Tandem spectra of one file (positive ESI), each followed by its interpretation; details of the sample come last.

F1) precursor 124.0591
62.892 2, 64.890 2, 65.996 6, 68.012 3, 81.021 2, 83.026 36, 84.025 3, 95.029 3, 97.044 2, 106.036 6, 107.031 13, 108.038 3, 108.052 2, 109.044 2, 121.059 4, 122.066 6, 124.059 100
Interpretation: Best ion formula, uncertain: C2H7N5Na+. A better scan would help confirm this. Elutes at 733 s.

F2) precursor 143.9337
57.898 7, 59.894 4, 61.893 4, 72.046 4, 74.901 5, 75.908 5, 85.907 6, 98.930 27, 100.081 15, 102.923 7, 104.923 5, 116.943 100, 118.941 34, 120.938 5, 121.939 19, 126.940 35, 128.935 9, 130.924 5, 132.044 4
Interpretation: Likely inorganic or metal-containing ion. Confidence 0.80. Elutes at 738 s.

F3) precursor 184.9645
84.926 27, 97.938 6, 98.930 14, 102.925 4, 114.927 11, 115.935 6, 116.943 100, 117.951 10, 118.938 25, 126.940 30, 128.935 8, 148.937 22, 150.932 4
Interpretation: Likely inorganic or metal-containing ion. Confidence 0.80. Elutes at 740 s.

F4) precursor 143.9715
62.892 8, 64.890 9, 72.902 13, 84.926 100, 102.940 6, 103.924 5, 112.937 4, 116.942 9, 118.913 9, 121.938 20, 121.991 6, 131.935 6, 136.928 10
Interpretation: Likely inorganic or metal-containing ion. Confidence 0.80. Elutes at 743 s.

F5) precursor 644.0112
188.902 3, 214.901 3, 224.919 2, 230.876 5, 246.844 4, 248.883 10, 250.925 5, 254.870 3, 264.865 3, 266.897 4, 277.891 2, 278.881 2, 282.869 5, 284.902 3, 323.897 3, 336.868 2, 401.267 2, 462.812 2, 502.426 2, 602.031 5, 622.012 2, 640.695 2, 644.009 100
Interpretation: Likely inorganic or metal-containing ion. A better scan would help confirm this. Confidence 0.78. Elutes at 748 s.

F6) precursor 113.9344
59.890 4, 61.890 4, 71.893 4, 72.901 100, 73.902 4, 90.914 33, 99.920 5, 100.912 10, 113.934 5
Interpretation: Likely inorganic or metal-containing ion. Confidence 0.80. Elutes at 751 s.

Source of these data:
Organism: Cyanobacteria
Acquired on: maXis
Preparation in this study: Extracts and SPE fractions; UltiMate 3000 UPLC, Kinetex 1.7 um C18 column (50x2.1 mm), maXis Impact HD Q-TOF with ESI, Bruker.
Method: C18 reversed phase, ESI, maXis Q-TOF
Study: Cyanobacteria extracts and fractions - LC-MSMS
Keywords: Cyanobacteria
